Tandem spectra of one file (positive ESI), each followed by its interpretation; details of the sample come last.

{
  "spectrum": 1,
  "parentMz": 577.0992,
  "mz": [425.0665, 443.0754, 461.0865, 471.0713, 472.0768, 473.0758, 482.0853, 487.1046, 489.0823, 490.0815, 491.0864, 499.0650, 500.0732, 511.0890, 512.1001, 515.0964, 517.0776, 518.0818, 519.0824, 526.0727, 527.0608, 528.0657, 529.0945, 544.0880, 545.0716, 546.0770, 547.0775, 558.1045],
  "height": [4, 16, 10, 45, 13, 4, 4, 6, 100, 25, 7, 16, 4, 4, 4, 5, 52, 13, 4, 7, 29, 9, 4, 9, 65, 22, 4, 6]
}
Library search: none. No confident formula. Mass differences fit CH4O to 545.0716, C2H4O2 to 517.0776. Retention 3.6 min.

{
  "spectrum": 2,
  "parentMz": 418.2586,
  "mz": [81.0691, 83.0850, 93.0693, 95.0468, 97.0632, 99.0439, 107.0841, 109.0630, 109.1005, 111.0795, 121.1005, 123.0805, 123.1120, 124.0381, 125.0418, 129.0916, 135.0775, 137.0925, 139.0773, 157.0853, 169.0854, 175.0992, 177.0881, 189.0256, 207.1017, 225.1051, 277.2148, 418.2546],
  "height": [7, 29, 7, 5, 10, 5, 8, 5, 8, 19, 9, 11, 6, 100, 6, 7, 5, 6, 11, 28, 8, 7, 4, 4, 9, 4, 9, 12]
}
Peaks explained: 277.2148 C18H29O2+, 207.1017 C12H15O3+, 157.0853 C8H13O3+, 121.1005 C9H13+, 111.0795 C7H11O+, 83.0850 C6H11+. Tentative composition C24H36NO5+. Retention 3.8 min.

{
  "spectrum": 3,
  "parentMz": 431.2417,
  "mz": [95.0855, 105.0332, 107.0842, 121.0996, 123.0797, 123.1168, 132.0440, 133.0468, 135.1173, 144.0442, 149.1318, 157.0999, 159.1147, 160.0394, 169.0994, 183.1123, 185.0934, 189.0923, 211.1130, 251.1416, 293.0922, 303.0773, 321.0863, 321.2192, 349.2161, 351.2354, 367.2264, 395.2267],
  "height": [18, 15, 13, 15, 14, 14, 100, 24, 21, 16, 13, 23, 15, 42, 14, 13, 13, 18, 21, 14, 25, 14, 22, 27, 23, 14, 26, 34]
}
Assigned ions: 367.2264 C24H31O3+, 349.2161 C24H29O2+, 321.2192 C23H29O+, 157.0999 C12H13+, 105.0332 C7H5O+, 95.0855 C7H11+. Tentative composition C25H35O6+. Retention 4.1 min.

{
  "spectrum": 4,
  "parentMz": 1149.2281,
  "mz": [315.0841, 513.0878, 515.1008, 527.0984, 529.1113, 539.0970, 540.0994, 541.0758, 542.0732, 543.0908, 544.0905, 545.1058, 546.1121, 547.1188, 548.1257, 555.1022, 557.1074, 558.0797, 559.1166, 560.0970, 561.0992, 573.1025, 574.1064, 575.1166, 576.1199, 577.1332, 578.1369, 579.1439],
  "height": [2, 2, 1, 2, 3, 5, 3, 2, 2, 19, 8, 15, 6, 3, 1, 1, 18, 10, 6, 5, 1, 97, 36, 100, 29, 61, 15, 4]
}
Tentative composition C60H45O24+. Some main peaks are unassigned, so the spectrum may be mixed. Retention 4.5 min.

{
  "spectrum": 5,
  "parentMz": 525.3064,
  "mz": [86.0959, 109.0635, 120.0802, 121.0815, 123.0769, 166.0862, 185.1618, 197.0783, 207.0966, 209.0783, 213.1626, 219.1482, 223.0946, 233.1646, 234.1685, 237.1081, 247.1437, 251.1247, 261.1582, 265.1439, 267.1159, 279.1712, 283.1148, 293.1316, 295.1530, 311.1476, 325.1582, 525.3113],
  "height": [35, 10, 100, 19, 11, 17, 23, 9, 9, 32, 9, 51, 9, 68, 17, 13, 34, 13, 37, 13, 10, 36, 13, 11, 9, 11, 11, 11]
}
Assigned ions: 261.1582 C15H21N2O2+, 247.1437 C14H19N2O2+, 233.1646 C14H21N2O+, 219.1482 C13H19N2O+, 120.0802 C8H10N+, 86.0959 C5H12N+. Tentative composition C29H41N4O5+. Retention 3.8 min.

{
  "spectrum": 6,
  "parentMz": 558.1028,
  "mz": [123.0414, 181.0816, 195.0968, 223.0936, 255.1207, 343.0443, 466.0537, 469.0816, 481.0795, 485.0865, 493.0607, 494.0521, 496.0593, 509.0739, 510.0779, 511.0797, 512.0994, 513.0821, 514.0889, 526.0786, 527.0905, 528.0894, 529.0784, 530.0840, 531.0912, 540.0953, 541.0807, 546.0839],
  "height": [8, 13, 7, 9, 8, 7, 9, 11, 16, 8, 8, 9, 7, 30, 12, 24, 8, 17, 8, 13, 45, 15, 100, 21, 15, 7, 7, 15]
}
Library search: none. No confident formula. Mass differences fit HCN to 531.0912, CH2O to 528.0894. Retention 4.1 min.

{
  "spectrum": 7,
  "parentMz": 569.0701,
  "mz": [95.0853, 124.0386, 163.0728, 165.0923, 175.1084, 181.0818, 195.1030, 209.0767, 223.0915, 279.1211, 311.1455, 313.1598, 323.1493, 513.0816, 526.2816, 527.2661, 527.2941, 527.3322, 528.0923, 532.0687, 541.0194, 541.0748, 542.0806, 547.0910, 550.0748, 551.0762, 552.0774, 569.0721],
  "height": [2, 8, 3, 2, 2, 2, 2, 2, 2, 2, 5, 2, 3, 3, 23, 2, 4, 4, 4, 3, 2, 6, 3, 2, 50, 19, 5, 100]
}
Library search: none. No confident formula. Mass differences fit CO to 541.0748. Fragments with one fitting formula: 124.0386 C6H6NO2+. Retention 3.5 min.

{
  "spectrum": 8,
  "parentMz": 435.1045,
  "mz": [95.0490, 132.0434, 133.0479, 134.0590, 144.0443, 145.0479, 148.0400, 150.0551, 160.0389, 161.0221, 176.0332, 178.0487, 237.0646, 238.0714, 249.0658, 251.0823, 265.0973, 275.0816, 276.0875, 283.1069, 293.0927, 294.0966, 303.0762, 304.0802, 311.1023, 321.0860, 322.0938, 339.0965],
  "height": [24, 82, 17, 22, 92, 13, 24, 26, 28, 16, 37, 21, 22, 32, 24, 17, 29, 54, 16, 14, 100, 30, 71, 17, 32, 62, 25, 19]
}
Fragment formulas: 321.0860 C18H13N2O4+, 303.0762 C18H11N2O3+, 144.0443 C9H6NO+, 132.0434 C8H6NO+. C20H23N2O5S2+; most likely C20H22N2O5S2 as [M+H]+. No structure assigned. Retention 4.0 min.

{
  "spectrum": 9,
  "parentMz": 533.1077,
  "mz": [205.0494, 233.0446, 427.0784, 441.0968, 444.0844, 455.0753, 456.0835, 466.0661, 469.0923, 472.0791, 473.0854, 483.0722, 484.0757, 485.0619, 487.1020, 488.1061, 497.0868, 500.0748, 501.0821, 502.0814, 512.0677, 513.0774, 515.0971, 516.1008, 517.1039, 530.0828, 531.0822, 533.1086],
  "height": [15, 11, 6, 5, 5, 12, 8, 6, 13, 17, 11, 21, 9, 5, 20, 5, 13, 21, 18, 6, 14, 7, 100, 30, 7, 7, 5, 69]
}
Fragment formulas: 515.0971 C28H19O10+, 487.1020 C27H19O9+. Tentative composition C28H21O11+. Retention 4.3 min.

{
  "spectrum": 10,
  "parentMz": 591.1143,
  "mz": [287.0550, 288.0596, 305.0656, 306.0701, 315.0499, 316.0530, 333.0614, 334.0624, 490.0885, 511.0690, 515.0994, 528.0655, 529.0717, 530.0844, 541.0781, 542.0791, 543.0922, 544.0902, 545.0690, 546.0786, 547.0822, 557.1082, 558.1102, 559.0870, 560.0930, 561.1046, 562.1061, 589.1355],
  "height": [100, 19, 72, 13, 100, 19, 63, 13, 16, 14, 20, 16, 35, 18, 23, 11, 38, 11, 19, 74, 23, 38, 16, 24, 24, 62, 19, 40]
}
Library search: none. No confident formula. Mass differences fit CH4O to 559.0870. Retention 4.6 min.

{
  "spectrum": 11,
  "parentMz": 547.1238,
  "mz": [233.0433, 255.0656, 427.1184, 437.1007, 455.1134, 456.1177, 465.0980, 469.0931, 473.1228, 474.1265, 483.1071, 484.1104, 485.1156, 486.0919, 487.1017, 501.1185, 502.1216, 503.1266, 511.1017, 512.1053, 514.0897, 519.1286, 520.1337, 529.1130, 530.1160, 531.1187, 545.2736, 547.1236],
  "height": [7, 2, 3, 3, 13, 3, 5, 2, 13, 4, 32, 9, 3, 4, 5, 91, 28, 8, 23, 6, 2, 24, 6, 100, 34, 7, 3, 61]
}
Assigned ions: 519.1286 C28H23O10+, 483.1071 C28H19O8+. Tentative composition C29H23O11+. Retention 4.4 min.

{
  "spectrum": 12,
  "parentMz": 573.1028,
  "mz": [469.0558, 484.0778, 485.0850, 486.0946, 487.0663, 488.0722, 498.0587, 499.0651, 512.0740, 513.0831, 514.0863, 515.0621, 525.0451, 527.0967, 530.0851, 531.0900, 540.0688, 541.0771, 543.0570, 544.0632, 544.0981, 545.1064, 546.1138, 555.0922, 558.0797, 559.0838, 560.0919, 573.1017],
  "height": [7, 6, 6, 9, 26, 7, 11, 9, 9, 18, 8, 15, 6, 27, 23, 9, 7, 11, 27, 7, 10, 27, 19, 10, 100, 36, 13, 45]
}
Assigned ions: 555.0922 C30H19O11+, 545.1064 C29H21O11+, 527.0967 C29H19O10+, 499.0651 C27H15O10+, 485.0850 C27H17O9+. Tentative composition C30H21O12+. Retention 4.6 min.

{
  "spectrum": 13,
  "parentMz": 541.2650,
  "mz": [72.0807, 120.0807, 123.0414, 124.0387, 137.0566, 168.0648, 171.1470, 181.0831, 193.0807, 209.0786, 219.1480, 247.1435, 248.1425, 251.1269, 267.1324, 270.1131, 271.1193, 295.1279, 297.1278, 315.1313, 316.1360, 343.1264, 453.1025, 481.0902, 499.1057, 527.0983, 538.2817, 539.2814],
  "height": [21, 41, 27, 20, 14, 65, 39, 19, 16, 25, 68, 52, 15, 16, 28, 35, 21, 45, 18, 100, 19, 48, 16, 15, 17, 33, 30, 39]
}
Assigned ions: 315.1313 C17H19N2O4+, 247.1435 C14H19N2O2+, 219.1480 C13H19N2O+, 168.0648 C8H10NO3+. Tentative composition C28H37N4O7+. Retention 3.8 min.

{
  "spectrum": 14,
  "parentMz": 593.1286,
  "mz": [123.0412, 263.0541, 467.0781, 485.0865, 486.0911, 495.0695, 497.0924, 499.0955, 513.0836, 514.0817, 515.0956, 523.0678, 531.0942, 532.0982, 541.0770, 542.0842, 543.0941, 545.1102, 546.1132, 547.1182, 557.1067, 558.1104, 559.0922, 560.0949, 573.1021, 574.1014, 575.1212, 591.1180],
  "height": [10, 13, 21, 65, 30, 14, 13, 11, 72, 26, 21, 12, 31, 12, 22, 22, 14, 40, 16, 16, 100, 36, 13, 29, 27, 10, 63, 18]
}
Peaks explained: 557.1067 C30H21O11+, 515.0956 C28H19O10+, 485.0865 C27H17O9+, 467.0781 C20H19O13+. Tentative composition C30H25O13+. Retention 4.0 min.

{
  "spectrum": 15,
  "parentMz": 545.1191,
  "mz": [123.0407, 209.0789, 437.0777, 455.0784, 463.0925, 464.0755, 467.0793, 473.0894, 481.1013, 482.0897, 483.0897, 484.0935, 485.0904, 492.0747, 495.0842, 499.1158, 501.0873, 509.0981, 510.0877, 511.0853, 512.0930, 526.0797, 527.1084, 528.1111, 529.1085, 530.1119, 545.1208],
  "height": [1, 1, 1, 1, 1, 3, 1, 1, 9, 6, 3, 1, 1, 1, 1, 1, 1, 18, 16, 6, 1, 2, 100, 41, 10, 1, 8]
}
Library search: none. No confident formula. Mass differences fit H2O to 527.1084, 2 H2O to 509.0981. Retention 3.7 min.

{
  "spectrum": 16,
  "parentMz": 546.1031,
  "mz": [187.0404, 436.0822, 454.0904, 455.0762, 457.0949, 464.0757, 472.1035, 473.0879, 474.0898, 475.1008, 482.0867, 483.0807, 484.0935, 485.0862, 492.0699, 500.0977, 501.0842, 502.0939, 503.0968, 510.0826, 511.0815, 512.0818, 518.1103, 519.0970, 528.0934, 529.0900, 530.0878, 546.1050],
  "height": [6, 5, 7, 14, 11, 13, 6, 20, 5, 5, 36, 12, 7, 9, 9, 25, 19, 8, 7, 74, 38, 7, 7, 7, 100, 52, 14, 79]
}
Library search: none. No confident formula. Mass differences fit CH2O2 to 500.0977, CH2O2 + H2O to 482.0867. Retention 3.6 min.

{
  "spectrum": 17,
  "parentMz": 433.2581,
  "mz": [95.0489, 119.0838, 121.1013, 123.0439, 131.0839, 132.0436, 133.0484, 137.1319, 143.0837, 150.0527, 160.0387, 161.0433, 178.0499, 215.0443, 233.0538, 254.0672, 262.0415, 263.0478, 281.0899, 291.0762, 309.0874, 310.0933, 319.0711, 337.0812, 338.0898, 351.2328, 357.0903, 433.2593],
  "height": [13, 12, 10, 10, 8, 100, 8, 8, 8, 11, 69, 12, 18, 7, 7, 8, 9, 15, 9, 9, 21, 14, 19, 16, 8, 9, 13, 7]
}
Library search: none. No confident formula. Fragments with one fitting formula: 137.1319 C10H17+, 121.1013 C9H13+, 95.0489 C6H7O+. Retention 3.8 min.

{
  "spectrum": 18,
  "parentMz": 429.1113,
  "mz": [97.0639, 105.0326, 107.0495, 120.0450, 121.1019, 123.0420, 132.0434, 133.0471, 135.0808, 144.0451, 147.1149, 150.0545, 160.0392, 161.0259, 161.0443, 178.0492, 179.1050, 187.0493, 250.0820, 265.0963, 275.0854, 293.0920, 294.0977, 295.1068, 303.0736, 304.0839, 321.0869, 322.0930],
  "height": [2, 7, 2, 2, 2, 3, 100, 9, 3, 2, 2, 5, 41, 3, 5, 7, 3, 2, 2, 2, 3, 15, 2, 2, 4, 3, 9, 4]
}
Main product ions: 321.0869 C18H13N2O4+, 160.0392 C9H6NO2+, 132.0434 C8H6NO+. Tentative composition C21H21N2O6S+. Retention 4.2 min.

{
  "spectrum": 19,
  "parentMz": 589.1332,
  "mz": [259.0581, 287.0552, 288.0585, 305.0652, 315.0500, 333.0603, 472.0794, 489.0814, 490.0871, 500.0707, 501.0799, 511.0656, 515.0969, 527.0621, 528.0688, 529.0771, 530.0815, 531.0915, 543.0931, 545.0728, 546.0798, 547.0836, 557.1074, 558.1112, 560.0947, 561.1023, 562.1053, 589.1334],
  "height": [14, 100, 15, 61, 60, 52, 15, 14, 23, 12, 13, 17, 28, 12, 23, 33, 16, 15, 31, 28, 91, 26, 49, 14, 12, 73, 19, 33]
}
Main product ions: 561.1023 C29H21O12+, 333.0603 C16H13O8+, 315.0500 C16H11O7+, 305.0652 C15H13O7+. Tentative composition C31H25O12+. Retention 4.6 min.

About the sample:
Organism or sample type: Penicillium multicolor
MS platform: impact HD
Preparation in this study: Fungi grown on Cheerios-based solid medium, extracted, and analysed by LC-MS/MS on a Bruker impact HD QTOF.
Medium: Cheerios-based medium
Material: fungal culture extract
Data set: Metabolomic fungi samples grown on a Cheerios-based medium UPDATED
Keywords: Metabolomic, fungi, Microbes, Cheerios
